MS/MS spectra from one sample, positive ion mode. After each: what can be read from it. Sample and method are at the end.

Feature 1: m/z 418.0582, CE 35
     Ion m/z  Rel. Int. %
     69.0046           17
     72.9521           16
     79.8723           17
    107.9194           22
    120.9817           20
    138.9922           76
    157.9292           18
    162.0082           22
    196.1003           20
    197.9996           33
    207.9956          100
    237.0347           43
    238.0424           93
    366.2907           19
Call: Likely metal adduct ion. Eluted at 4.4 min.

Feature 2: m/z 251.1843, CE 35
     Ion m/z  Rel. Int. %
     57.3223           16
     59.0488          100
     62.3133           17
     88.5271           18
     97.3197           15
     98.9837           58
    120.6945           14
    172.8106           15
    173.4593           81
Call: Tentative composition C12H27O5+. Some main peaks are unassigned, so the spectrum may be mixed. The spectrum may be mixed. Eluted at 4.4 min.

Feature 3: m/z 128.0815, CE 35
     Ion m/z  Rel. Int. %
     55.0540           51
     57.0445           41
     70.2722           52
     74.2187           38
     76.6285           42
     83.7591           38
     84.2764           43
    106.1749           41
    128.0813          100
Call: The ion is C5H10N3O+. A better scan would help confirm this. Some main peaks are unassigned, so the spectrum may be mixed. The spectrum may be mixed. Eluted at 4.2 min.

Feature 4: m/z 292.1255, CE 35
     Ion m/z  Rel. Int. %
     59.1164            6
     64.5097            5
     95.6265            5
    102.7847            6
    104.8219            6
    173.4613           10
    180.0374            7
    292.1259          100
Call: Tentative composition C12H19N3NaO4+. A better scan would help confirm this. Eluted at 4.2 min.

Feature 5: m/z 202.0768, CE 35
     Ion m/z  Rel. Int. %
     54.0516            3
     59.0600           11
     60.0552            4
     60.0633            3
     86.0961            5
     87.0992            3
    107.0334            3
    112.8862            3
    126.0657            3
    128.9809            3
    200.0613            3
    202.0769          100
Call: No confident formula. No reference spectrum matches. Eluted at 4.3 min.

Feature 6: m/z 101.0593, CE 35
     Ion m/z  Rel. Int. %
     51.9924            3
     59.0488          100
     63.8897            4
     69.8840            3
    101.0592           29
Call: Ion C5H9O2+, likely [M+H]+ of C5H8O2; structure open. Eluted at 4.1 min.
Peak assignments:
59.0488 C3H7O+ loss of C2H2O
101.0592 precursor
Structure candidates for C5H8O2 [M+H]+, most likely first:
18% CCC(=O)C(C)=O
6% Allyl acetate, C=CCOC(C)=O
76% other

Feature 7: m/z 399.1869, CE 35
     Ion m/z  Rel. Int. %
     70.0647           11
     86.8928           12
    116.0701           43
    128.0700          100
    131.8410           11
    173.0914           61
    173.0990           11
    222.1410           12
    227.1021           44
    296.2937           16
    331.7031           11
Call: Ion C17H27N4O7+, likely [M+H]+ of C17H26N4O7; structure open. Eluted at 4.1 min.
Peak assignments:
70.0647 C4H8N+
116.0701 C5H10NO2+
128.0700 C6H10NO2+
173.0914 C7H13N2O3+
227.1021 C10H15N2O4+

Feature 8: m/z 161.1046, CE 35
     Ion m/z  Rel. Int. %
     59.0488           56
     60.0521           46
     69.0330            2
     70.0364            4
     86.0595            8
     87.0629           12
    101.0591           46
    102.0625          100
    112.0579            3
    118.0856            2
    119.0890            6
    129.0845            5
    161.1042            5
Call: No confident formula. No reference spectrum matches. The spectrum may be mixed. Eluted at 4.1 min.

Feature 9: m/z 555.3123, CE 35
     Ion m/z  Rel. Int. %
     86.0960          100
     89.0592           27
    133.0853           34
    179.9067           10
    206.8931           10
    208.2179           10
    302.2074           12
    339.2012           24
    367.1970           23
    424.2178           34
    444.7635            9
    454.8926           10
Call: No confident formula. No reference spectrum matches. The spectrum may be mixed. Eluted at 4.1 min.

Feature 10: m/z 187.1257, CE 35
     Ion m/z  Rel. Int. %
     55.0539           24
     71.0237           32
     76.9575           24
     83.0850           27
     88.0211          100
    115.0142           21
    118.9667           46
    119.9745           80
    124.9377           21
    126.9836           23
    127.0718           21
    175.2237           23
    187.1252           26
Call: The ion is C9H19N2S+. A better scan would help confirm this. Some main peaks are unassigned, so the spectrum may be mixed. Eluted at 4.5 min.

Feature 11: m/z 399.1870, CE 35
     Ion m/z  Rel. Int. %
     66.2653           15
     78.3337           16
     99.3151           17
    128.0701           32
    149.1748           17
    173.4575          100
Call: Tentative composition C17H27N4O7+. A better scan would help confirm this. Some main peaks are unassigned, so the spectrum may be mixed. Eluted at 4.3 min.

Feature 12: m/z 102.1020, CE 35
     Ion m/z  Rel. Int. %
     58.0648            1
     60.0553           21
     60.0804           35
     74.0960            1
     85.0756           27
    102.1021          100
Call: Tentatively 2-propylguanidine, CCCN=C(N)N (C4H11N3, [M+H]+). Eluted at 4.1 min.
Peak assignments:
60.0804 C3H10N+ loss of CH2N2
85.0756 C4H9N2+ loss of NH3
102.1021 precursor
Structure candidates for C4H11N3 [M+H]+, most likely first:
53% 2-propylguanidine, CCCN=C(N)N
47% other

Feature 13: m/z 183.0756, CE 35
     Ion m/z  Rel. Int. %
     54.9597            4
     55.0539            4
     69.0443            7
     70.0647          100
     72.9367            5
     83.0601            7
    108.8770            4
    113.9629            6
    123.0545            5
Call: Ion C8H11N2O3+, likely [M+H]+ of C8H10N2O3; structure open. Eluted at 4.5 min.
Peak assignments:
55.0539 C4H7+
69.0443 C3H5N2+
70.0647 C4H8N+
83.0601 C4H7N2+
123.0545 C6H7N2O+ loss of C2H4O2

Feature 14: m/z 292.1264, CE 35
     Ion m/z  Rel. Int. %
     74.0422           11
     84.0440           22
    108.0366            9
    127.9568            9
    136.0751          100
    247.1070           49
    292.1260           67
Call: Tentative composition C12H19N3NaO4+. A better scan would help confirm this. Eluted at 4.2 min.
Peak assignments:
84.0440 C4H6NO+
136.0751 C8H10NO+
292.1260 precursor

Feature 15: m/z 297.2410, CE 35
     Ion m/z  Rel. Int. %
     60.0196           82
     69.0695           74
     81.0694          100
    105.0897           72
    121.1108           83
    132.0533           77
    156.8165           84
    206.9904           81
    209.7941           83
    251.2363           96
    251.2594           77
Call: Tentative composition C18H33O3+. Some main peaks are unassigned, so the spectrum may be mixed. Eluted at 4.1 min.

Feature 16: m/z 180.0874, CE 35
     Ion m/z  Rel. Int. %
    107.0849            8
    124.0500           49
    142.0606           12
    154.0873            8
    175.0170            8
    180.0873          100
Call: Ion C7H10N5O+, likely [M+H]+ of C7H9N5O; structure open. Eluted at 4.1 min.
Peak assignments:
124.0500 C5H6N3O+ loss of C2H4N2
180.0873 precursor
Structure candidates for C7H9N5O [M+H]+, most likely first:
20% 2-imino-1,3-dimethyl-7H-purin-6-one, Cn1c(=O)c2[nH]cnc2n(C)c1=N
5% 7-methyl-2-(methylamino)-1H-purin-6-one, CNc1nc2ncn(C)c2c(=O)[nH]1
75% other

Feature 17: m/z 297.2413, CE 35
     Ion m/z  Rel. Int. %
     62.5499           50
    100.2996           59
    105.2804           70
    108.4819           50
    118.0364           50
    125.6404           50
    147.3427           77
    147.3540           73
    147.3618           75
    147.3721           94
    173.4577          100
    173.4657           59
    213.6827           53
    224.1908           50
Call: The ion is C18H33O3+. A better scan would help confirm this. Some main peaks are unassigned, so the spectrum may be mixed. Eluted at 4.3 min.

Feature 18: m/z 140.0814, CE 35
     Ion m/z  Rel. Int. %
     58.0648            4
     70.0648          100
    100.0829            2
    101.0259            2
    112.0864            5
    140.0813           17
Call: Ion C6H10N3O+, likely [M+H]+ of C6H9N3O; structure open. Eluted at 4.2 min.
Peak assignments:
70.0648 C4H8N+ loss of C2H2N2O
112.0864 C5H10N3+ loss of CO
140.0813 precursor

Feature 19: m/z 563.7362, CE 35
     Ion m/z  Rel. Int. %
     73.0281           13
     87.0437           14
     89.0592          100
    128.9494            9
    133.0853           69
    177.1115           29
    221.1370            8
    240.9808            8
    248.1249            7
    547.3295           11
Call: No confident formula. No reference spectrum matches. The spectrum may be mixed. Eluted at 4.1 min.

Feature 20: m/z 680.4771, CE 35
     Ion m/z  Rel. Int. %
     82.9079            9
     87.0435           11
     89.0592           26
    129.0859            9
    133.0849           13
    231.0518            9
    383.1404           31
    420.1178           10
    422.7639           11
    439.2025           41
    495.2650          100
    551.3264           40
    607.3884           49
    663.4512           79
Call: Ion C42H67NO4P+, likely [M+NH4]+ of C42H63O4P; structure open. Eluted at 4.1 min.
Peak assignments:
439.2025 C26H32O4P+
495.2650 C30H40O4P+
551.3264 C34H48O4P+
607.3884 C38H56O4P+ loss of C4H11N
663.4512 C42H64O4P+ loss of NH3
Structure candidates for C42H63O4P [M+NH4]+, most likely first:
30% Tris(2,4-di-tert-butylphenyl)phosphate, CC(C)(C)c1ccc(OP(=O)(Oc2ccc(C(C)(C)C)cc2C(C)(C)C)Oc2ccc(C(C)(C)C)cc2C(C)(C)C)c(C(C)(C)C)c1
70% other

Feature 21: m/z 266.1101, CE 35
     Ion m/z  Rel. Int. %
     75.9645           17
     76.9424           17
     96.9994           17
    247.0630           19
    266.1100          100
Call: Tentative composition C10H17N3NaO4+. This ion alone may not settle the call. Eluted at 4.1 min.

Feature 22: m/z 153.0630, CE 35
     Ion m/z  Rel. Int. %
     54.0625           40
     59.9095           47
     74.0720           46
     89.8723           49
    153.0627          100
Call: The ion is C5H10N2NaO2+. This ion alone may not settle the call. Eluted at 4.1 min.

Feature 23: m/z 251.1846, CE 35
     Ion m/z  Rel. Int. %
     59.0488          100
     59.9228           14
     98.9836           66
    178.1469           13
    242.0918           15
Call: Tentative composition C12H27O5+. A better scan would help confirm this. Some main peaks are unassigned, so the spectrum may be mixed. Eluted at 4.4 min.

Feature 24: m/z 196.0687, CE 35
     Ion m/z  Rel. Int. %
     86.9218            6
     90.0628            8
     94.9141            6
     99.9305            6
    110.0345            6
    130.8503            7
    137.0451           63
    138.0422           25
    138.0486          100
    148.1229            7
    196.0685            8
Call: The ion is C6H11N3NaO3+. This ion alone may not settle the call. The spectrum may be mixed. Eluted at 4.4 min.

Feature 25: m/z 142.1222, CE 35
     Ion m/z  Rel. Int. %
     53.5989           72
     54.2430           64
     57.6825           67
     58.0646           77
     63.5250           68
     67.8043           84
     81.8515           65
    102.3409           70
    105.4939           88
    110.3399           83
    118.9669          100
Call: Tentative composition C8H16NO+. A better scan would help confirm this. Some main peaks are unassigned, so the spectrum may be mixed. Eluted at 4.1 min.

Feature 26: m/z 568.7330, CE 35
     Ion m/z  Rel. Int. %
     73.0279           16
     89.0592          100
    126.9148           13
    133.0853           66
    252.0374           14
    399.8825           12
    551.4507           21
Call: No confident formula. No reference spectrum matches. The spectrum may be mixed. Eluted at 4.4 min.

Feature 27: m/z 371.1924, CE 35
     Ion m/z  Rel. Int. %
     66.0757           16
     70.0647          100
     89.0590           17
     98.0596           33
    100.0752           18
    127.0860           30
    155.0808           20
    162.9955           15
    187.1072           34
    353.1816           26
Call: Losses from the precursor: H2O to 353.1816. No confident formula. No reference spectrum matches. Eluted at 4.4 min.

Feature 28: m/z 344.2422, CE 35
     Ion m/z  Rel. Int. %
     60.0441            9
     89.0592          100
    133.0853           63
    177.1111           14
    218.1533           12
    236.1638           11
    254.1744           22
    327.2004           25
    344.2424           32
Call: Tentative composition C18H34NO5+. This spectrum alone may not be enough to confirm it. The spectrum may be mixed. Eluted at 4.4 min.
Peak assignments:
60.0441 C2H6NO+
254.1744 C14H24NO3+ loss of C4H10O2
344.2424 precursor

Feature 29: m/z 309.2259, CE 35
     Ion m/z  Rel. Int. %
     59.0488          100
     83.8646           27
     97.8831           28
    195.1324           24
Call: Tentatively PPG (5), CC(O)COC(C)COC(C)COC(C)COC(C)CO (C15H32O6, [M+H]+). A better scan would help confirm this. Eluted at 4.4 min.
Peak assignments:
59.0488 C3H7O+
Structure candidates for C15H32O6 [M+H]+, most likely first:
57% PPG (5), CC(O)COC(C)COC(C)COC(C)COC(C)CO
4% CC(O)COCC(C)OC(C)COCC(C)OC(C)CO
3% CC(O)COC(C)COCC(C)OCC(C)OCC(C)O
36% other

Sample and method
Sample origin: Homo sapiens
Acquired on: Obitrap ID-X Tribrid
This injection: material: tibial bone; method: HILIC, positive ESI, metabolomics; decomposition stage: Skeletonised; time: 872 days post-mortem; clinical group: deceased body donor
Dataset: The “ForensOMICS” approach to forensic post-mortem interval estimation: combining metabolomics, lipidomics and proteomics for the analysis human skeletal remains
